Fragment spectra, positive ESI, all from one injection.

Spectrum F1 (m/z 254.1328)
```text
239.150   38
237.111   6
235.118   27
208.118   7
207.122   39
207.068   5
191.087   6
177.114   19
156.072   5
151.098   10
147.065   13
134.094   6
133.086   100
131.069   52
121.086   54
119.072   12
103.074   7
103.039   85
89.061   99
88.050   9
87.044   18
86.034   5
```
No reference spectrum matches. Formula: undetermined. By mass alone: 121.086 C5H13O3+, 103.039 C4H7O3+, 87.044 C4H7O2+. Observed at 106 s.

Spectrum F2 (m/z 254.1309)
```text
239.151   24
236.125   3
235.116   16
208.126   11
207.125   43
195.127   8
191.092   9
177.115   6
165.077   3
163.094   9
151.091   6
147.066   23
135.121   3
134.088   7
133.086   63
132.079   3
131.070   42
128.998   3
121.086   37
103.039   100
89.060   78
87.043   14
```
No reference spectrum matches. Formula: undetermined. Observed at 108 s.

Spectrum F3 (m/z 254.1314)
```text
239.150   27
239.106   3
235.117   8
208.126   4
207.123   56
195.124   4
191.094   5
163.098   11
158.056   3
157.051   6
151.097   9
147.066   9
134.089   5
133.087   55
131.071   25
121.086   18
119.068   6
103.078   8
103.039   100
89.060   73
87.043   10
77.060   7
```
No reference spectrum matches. Formula: undetermined. Observed at 109 s.

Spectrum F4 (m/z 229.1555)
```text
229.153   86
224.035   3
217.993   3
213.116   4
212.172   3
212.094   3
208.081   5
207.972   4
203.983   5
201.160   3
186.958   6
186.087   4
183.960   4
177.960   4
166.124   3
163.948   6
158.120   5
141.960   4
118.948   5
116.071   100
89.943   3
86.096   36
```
Ion C11H21N2O3+, likely [M+H]+ of C11H20N2O3; structure open. Likely class: Carboxylic acids and derivatives. This scan alone may not settle the call. Observed at 112 s.
Peak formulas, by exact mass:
86.096 C5H12N+
116.071 C5H10NO2+
229.153 precursor
Ranked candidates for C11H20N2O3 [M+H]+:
Leucylproline, CC(C)CC(N)C(=O)N1CCCC1C(=O)O, p=0.11
H-Ile-Pro-OH, CCC(C)C(N)C(=O)N1CCCC1C(=O)O, p=0.10
not listed, p=0.79

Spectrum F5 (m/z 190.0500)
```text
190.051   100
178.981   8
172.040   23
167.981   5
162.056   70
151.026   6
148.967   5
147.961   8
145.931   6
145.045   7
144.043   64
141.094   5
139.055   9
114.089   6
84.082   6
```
Ion formula C10H8NO3+; adduct and structure open. This scan alone may not settle the call. Observed at 112 s.

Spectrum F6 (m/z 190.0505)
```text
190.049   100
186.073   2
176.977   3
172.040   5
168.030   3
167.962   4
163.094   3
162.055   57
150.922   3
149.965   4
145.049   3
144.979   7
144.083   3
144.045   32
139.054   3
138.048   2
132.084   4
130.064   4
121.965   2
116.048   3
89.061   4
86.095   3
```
Likely Kynurenic acid, O=C(O)c1cc(=O)c2ccccc2[nH]1 (C10H7NO3, [M+H]+). Likely class: Quinolines and derivatives. This scan alone may not settle the call. Observed at 113 s.
Peak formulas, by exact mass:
116.048 C8H6N+ (C2H2O3 lost)
144.045 C9H6NO+ (CH2O2 lost)
162.055 C9H8NO2+ (CO lost)
190.049 precursor
Ranked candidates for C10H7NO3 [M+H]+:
Kynurenic acid, O=C(O)c1cc(=O)c2ccccc2[nH]1, p=0.82
not listed, p=0.18

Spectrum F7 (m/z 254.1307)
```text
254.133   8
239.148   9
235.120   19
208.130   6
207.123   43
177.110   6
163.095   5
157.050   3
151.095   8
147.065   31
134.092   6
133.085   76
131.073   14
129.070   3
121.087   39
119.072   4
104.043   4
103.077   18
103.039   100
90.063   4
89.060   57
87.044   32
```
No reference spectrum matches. Formula: undetermined. Observed at 113 s.

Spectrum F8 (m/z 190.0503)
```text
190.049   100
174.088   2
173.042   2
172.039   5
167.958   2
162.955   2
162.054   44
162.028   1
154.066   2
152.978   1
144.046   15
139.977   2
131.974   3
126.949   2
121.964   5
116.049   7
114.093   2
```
Ion C10H8NO3+, likely [M+H]+ of C10H7NO3; structure open. This scan alone may not settle the call. Observed at 114 s.
Peak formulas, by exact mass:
116.049 C8H6N+ (C2H2O3 lost)
162.054 C9H8NO2+ (CO lost)
172.039 C10H6NO2+ (H2O lost)
190.049 precursor
Ranked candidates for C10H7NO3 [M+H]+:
Kynurenic acid, O=C(O)c1cc(=O)c2ccccc2[nH]1, p=0.30
8-hydroxy-2-quinolinecarboxylic acid, O=C(O)c1ccc2cccc(O)c2n1, p=0.07
not listed, p=0.63

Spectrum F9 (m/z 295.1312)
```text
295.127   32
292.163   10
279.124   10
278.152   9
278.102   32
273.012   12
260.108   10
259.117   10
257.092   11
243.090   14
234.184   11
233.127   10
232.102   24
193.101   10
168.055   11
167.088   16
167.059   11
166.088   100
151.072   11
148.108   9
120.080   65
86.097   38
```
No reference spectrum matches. Formula: undetermined. Mass differences fit C5H7NO3 to 166.088. By mass alone: 120.080 C8H10N+. Observed at 122 s.

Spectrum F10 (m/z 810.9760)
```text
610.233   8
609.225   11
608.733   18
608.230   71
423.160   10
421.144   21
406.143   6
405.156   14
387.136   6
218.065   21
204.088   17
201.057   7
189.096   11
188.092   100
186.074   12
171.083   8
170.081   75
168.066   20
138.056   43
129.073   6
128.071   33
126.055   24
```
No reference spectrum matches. Formula: undetermined. By mass alone: 170.081 C8H12NO3+, 128.071 C6H10NO2+. Observed at 125 s.

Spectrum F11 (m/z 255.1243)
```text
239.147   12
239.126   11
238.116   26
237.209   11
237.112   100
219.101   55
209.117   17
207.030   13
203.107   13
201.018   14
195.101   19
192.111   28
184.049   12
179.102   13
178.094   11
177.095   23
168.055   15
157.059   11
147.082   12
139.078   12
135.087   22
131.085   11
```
Ion formula probably C13H19O5+. This scan alone may not settle the call. Observed at 128 s.

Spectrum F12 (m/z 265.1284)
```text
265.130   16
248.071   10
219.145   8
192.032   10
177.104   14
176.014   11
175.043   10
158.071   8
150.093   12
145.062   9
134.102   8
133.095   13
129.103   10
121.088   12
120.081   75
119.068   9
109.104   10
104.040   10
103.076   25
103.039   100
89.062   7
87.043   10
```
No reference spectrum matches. Formula: undetermined. Mass differences fit C6H10O5 to 103.076. By mass alone: 120.081 C8H10N+, 103.076 C5H11O2+, 103.039 C4H7O3+. Observed at 130 s.

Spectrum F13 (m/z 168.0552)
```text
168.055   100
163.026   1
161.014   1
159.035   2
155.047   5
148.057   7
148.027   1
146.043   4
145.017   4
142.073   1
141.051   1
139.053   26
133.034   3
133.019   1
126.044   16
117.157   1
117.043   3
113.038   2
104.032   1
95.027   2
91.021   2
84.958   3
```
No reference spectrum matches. Formula: undetermined. Mass differences fit C2H2O to 126.044. By mass alone: 113.038 C9H5+. Observed at 131 s.

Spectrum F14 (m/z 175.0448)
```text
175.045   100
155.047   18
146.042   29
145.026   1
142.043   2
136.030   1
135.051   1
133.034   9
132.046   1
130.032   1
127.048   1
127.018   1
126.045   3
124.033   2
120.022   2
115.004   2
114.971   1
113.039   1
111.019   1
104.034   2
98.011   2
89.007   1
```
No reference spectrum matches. Formula: undetermined. Mass differences fit C2H2O to 133.034. By mass alone: 104.034 C3H6NO3+. Observed at 131 s.

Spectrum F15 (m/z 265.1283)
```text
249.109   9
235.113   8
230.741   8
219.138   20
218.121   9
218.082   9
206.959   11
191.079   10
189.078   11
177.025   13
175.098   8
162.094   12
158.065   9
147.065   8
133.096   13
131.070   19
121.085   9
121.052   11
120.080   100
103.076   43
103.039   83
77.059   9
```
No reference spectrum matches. Candidate ion formulas, none certain: C12H17N4O3+ (65% of fragment height). Mass differences fit C6H10O5 to 103.076. By mass alone: 120.080 C8H10N+, 103.076 C5H11O2+, 103.039 C4H7O3+, 77.059 C3H9O2+. Observed at 132 s.

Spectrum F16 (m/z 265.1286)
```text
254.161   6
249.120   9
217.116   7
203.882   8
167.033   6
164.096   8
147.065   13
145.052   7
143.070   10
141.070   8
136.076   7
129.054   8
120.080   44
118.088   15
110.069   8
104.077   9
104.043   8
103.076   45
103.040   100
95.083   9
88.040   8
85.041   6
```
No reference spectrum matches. Formula: undetermined. Mass differences fit C6H10O5 to 103.076. By mass alone: 136.076 C8H10NO+, 120.080 C8H10N+, 103.076 C5H11O2+. Observed at 132 s.

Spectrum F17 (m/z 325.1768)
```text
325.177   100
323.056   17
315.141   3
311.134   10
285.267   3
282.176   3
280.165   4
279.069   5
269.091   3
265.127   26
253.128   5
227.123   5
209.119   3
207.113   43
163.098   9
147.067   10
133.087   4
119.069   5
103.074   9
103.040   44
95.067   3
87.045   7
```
Ion formula probably C16H25N2O5+. This scan alone may not settle the call. Observed at 133 s.

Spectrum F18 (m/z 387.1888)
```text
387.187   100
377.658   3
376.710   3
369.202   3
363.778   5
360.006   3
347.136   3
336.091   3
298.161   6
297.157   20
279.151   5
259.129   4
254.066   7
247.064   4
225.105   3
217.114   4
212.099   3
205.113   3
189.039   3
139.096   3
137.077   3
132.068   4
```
Ion formula probably C16H27N4O7+. This scan alone may not settle the call. Observed at 134 s.

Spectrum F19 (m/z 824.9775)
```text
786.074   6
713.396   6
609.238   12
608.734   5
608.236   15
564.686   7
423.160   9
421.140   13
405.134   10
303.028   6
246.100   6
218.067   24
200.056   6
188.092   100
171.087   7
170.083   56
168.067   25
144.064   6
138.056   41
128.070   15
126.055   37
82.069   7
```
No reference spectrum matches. Formula: undetermined. By mass alone: 138.056 C7H8NO2+, 126.055 C6H8NO2+. Observed at 135 s.

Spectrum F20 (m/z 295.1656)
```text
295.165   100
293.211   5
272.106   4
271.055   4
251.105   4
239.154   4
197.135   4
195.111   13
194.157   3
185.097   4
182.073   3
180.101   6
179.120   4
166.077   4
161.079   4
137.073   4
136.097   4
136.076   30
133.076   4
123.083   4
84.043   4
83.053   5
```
Ion formula C15H23N2O4+; adduct and structure open. This scan alone may not settle the call. Observed at 136 s.

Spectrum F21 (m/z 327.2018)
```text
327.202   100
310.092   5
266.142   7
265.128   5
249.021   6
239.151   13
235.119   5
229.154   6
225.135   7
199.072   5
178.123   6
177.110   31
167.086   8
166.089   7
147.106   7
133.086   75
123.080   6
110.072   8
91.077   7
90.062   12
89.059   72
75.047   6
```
Likely heptaethylene glycol, OCCOCCOCCOCCOCCOCCOCCO (C14H30O8, [M+H]+). Likely class: Organooxygen compounds. Observed at 138 s.
Peak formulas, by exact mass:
89.059 C4H9O2+ (piece *CCOCCO)
123.080 C8H11O+
265.128 C11H21O7+ (C3H10O lost)
327.202 precursor
Ranked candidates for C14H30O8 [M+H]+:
heptaethylene glycol, OCCOCCOCCOCCOCCOCCOCCO, p=0.78
not listed, p=0.22

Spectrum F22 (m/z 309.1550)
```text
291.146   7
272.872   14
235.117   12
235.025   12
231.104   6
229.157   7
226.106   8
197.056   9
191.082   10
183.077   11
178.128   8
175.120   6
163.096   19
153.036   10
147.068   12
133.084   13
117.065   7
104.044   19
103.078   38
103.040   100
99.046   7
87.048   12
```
Ion formula probably C13H25O8+. This scan alone may not settle the call. Much of the strong signal is not assigned to this ion. Observed at 143 s.

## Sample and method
Species: Homo sapiens
Instrument: maXis
Study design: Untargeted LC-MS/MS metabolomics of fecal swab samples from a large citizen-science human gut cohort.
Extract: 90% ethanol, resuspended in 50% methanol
Clinical group: unhealthy (not otherwise specified)
Material: feces
Project: AmericanGut3K dataset
Tags: Fecal
MassIVE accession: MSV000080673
